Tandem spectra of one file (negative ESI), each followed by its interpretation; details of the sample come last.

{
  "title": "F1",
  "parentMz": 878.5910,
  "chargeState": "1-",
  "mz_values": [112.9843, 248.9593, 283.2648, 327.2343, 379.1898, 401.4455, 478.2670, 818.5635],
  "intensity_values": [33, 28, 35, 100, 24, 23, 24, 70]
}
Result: Ion formula C49H85NO10P-; adduct and structure open. It comes off at 1254 s. CE 25.

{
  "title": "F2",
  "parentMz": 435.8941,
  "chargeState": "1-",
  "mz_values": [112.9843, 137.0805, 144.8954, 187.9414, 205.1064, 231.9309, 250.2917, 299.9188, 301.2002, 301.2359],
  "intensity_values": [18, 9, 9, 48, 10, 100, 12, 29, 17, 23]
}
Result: Reads as inorganic or metal-containing ion. Estimated probability 0.80. It comes off at 1250 s. CE 25.

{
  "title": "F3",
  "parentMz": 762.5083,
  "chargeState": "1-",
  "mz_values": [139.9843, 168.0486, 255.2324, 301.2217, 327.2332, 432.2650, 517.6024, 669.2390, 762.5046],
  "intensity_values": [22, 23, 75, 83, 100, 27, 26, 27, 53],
  "label": ["", "", "C16H31O2-", "", "C22H31O2-", "", "", "", "C43H73NO8P- precursor"]
}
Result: C43H73NO8P-; most likely C43H74NO8P as [M-H]-. No structure assigned. Likely class: Glycerophospholipids. Estimated probability 0.80. It comes off at 1250 s. CE 25.

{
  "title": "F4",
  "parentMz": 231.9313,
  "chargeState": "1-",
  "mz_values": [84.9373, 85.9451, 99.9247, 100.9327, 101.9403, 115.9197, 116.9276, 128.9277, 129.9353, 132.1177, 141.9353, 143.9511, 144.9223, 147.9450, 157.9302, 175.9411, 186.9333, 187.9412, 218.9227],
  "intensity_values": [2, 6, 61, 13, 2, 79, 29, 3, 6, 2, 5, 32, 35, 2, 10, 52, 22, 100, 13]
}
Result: Reads as inorganic or metal-containing ion. Estimated probability 0.80. It comes off at 1250 s. CE 25.

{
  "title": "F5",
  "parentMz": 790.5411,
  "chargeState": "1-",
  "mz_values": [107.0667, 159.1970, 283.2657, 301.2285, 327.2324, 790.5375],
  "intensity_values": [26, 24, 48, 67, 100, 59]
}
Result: Ion formula C45H77NO8P-; adduct and structure open. A better scan would help confirm this. It comes off at 1251 s. CE 25.

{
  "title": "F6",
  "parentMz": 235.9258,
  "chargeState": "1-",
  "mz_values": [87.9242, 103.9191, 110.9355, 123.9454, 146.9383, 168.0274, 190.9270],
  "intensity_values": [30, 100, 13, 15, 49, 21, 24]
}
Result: Reads as inorganic or metal-containing ion. Estimated probability 0.80. It comes off at 1253 s. CE 25.

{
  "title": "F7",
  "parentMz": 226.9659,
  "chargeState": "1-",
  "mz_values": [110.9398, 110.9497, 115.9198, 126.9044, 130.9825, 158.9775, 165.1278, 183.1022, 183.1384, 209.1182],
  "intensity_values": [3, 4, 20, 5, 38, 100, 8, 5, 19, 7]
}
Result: Reads as inorganic or metal-containing ion. Estimated probability 0.80. The spectrum may be mixed. It comes off at 1254 s. CE 25.

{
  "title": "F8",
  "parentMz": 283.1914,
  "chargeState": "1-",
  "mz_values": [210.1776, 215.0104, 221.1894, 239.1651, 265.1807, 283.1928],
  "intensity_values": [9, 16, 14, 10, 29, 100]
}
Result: C16H27O4-; most likely C16H28O4 as [M-H]-. No structure assigned. It comes off at 1253 s. CE 25.

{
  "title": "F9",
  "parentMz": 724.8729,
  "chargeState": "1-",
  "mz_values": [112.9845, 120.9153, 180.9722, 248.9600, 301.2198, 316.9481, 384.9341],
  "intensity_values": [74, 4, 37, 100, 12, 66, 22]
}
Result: Likely salt cluster ion: C11H7O18F6Na8-. Estimated probability 0.87. It comes off at 1251 s. CE 25.

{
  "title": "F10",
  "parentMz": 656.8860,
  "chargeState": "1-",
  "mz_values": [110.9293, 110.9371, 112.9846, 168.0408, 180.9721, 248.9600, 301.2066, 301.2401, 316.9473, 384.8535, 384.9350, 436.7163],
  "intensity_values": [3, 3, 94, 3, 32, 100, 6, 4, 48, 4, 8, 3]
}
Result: Reads as inorganic or metal-containing ion. Estimated probability 0.80. It comes off at 1251 s. CE 25.

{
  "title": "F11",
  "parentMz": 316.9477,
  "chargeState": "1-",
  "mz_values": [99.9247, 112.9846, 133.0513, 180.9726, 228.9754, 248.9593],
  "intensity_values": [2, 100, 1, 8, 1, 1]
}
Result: Likely salt cluster ion: C5HO6F6Na2-. Estimated probability 0.95. It comes off at 1254 s. CE 25.

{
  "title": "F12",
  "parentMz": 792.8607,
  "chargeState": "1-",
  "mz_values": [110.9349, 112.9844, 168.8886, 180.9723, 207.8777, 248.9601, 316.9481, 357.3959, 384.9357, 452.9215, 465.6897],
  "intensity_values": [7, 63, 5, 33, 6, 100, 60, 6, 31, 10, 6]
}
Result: Likely salt cluster ion: C12H8O20F6Na9-. Estimated probability 0.64. It comes off at 1251 s. CE 25.

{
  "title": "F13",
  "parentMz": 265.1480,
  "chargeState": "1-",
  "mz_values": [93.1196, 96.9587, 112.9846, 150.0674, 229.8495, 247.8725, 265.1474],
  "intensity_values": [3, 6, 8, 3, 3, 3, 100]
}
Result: Ion formula probably C12H25O4S-. A better scan would help confirm this. It comes off at 1252 s. CE 25.

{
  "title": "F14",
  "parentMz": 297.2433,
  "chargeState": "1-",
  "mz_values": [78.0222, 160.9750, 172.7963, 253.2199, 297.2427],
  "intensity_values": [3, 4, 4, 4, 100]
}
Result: Ion formula C18H33O3-; adduct and structure open. A better scan would help confirm this. It comes off at 1253 s. CE 25.

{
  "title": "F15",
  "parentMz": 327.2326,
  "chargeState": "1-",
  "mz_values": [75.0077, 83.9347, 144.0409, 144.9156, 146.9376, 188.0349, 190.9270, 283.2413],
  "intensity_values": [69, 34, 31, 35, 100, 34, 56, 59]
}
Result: Ion formula probably C22H31O2-. A better scan would help confirm this. Some main peaks are unassigned, so the spectrum may be mixed. The spectrum may be mixed. It comes off at 1254 s. CE 25.

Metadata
Instrument: Thermo Q Exactive Plus Orbitrap
Preparation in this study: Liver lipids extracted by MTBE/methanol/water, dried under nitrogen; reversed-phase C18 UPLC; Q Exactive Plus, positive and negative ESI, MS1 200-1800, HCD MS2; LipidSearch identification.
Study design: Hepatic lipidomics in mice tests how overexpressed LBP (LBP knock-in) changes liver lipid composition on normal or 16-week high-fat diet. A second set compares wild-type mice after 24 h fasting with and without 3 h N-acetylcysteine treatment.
Method: negative mode, reversed phase C18
Run type: pooled QC
Sample: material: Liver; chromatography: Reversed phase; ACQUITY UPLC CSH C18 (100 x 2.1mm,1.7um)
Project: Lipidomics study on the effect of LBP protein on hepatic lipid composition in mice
